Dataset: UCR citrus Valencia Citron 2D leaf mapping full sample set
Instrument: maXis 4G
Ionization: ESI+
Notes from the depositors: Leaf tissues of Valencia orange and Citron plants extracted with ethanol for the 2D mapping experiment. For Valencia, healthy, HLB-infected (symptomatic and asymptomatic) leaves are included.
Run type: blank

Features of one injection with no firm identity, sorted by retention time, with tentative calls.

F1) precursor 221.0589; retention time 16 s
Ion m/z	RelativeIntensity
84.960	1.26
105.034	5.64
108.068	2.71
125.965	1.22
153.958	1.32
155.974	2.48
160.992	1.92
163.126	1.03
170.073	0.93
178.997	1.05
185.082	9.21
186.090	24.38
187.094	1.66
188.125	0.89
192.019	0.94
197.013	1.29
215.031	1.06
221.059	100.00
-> Losses from the precursor: HCl to 185.082. Ion C10H10ClN4+, likely [M+H]+ of C10H9ClN4; structure open.

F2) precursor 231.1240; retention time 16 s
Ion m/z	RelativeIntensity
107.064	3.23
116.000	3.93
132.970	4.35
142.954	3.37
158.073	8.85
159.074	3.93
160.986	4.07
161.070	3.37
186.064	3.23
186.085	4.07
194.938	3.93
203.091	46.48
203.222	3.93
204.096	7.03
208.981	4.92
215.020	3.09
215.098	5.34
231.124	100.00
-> Losses from the precursor: C2H4 to 203.091. Ranked ion formulas (unconfirmed): C12H15N4O+ 0.19.

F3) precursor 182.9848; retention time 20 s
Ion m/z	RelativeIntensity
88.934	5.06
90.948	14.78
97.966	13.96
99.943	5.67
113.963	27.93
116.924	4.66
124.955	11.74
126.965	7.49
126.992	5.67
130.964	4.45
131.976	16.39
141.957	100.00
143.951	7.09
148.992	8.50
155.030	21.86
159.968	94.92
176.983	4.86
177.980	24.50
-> Likely inorganic or metal-containing ion.

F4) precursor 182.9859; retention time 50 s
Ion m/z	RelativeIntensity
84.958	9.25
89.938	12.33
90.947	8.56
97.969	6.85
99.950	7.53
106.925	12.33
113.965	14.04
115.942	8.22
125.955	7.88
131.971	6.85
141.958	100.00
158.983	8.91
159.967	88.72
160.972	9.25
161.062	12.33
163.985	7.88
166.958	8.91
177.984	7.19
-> Likely inorganic or metal-containing ion.

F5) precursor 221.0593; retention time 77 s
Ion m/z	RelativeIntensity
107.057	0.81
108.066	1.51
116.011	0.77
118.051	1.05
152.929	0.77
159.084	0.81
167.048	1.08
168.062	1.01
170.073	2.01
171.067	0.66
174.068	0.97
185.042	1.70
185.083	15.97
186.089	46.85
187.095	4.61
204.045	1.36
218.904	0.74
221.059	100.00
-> Losses from the precursor: HCl to 185.083. Ion C10H10ClN4+, likely [M+H]+ of C10H9ClN4; structure open. This scan alone may not settle the call.

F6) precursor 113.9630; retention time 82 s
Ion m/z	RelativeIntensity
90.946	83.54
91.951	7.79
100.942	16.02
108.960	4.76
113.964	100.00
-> Likely inorganic or metal-containing ion.

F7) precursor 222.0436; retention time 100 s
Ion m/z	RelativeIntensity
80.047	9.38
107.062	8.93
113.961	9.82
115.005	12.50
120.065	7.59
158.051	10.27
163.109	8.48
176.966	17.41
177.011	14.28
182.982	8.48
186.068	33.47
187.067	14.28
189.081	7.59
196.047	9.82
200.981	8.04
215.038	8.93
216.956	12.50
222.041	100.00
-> Losses from the precursor: HCl to 186.068. Best ion formula, uncertain: C10H9ClN3O+. This scan alone may not settle the call.

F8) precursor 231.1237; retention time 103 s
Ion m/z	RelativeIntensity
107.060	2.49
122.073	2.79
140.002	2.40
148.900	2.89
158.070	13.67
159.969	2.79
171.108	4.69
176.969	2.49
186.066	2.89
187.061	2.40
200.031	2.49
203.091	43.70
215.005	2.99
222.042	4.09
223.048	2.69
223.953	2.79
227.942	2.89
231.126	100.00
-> Losses from the precursor: C2H4 to 203.091. Ranked ion formulas (unconfirmed): C12H15N4O+ 0.70. The first would be C12H14N4O as [M+H]+.

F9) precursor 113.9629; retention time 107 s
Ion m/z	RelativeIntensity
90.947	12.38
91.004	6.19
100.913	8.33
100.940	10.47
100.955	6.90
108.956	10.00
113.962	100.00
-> Likely inorganic or metal-containing ion. This scan alone may not settle the call.

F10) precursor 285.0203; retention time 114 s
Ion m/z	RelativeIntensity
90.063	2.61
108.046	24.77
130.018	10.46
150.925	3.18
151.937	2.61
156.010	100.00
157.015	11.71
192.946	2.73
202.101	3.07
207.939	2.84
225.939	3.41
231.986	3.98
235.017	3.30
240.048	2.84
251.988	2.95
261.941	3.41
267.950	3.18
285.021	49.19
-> [M+H]+ of C10H9ClN4O2S, probably Sulfachloropyridazine, Nc1ccc(S(=O)(=O)Nc2ccc(Cl)nn2)cc1. Class: Benzene and substituted derivatives.
Ranked candidates for C10H9ClN4O2S [M+H]+: Sulfachloropyridazine, Nc1ccc(S(=O)(=O)Nc2ccc(Cl)nn2)cc1: 0.76 | Sulfaclozine, Nc1ccc(S(=O)(=O)Nc2cncc(Cl)n2)cc1: 0.05 | none of these: 0.19

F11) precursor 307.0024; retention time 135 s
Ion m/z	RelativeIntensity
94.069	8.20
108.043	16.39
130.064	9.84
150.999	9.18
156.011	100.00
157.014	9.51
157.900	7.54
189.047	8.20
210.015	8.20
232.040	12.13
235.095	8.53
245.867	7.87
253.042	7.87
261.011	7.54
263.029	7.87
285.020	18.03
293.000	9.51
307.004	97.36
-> Tentatively Sulfaclozine, Nc1ccc(S(=O)(=O)Nc2cncc(Cl)n2)cc1 or a related isomer (C10H9ClN4O2S, [M+Na]+).
Ranked candidates for C10H9ClN4O2S [M+Na]+: Sulfaclozine, Nc1ccc(S(=O)(=O)Nc2cncc(Cl)n2)cc1: 0.10 | none of these: 0.90

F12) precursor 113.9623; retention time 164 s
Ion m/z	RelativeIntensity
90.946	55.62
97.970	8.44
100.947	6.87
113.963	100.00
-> Likely inorganic or metal-containing ion. This scan alone may not settle the call.

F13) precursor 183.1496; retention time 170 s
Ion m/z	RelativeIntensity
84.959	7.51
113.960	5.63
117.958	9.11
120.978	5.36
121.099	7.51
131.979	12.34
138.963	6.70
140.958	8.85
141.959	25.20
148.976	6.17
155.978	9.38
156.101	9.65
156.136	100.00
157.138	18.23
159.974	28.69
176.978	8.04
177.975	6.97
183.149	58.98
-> Ion C10H19N2O+, likely [M+H]+ of C10H18N2O; structure open. This scan alone may not settle the call.

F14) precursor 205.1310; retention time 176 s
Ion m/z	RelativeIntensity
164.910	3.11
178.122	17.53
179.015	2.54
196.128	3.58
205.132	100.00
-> Ion formula C10H18N2NaO+; adduct and structure open. This scan alone may not settle the call.

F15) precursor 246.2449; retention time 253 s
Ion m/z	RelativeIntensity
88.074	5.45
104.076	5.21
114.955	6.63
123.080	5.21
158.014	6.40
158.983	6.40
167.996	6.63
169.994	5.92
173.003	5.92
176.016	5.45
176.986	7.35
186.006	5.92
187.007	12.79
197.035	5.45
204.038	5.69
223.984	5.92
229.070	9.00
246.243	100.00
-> Best ion formula, uncertain: C14H32NO2+. This scan alone may not settle the call.

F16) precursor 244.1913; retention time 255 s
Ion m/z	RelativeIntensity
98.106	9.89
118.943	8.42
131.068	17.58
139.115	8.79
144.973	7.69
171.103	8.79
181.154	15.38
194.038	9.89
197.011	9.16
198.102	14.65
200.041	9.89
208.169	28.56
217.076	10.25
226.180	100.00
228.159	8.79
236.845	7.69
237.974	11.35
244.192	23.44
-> Losses from the precursor: H2O to 226.180, 2 H2O to 208.169. Ion C13H26NO3+, likely [M+H]+ of C13H25NO3; structure open.

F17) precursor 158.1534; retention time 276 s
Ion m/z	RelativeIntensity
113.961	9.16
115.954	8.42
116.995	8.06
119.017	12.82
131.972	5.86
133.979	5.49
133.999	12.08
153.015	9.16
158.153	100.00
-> Ion formula C9H20NO+; adduct and structure open. This scan alone may not settle the call.

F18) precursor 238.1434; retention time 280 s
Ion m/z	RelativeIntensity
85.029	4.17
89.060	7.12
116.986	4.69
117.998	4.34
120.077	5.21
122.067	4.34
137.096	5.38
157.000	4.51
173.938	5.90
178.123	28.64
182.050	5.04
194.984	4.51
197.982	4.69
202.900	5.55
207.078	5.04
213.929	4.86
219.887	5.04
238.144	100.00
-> Losses from the precursor: C2H4O2 to 178.123. Best ion formula, uncertain: C13H20NO3+.

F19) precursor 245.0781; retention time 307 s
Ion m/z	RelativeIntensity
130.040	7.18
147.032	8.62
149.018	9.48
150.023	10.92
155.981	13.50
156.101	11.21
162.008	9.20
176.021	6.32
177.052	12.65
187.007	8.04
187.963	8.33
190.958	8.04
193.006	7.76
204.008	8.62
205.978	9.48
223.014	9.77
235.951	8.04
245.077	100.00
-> Best ion formula, uncertain: C12H14NaO4+.

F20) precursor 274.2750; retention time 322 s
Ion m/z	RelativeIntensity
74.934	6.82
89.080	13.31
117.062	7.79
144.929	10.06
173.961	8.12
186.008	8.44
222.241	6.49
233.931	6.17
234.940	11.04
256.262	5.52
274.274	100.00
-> Best ion formula, uncertain: C16H36NO2+. This scan alone may not settle the call.

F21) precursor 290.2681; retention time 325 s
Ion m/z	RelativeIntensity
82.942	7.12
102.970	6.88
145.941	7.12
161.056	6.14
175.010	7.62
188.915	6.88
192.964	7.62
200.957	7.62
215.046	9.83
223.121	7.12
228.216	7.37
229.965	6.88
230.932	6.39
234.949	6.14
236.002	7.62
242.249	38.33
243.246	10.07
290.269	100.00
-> Best ion formula, uncertain: C16H36NO3+. This scan alone may not settle the call.

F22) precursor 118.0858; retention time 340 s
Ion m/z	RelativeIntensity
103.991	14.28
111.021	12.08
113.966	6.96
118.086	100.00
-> Best ion formula, uncertain: C5H12NO2+.

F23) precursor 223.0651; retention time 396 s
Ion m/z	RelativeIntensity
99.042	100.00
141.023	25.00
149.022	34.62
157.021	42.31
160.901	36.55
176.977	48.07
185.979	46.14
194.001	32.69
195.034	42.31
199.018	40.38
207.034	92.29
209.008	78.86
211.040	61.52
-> Likely siloxane background ion. This scan alone may not settle the call.

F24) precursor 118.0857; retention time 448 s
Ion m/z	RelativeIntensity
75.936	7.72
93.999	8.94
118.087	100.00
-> Best ion formula, uncertain: C5H12NO2+. This scan alone may not settle the call.

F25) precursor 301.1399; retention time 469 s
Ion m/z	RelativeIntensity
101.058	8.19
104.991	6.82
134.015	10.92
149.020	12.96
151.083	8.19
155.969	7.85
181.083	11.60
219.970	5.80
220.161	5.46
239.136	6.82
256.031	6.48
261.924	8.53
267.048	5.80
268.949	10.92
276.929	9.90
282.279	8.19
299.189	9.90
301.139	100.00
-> Best ion formula, uncertain: C16H22NaO4+. This scan alone may not settle the call.
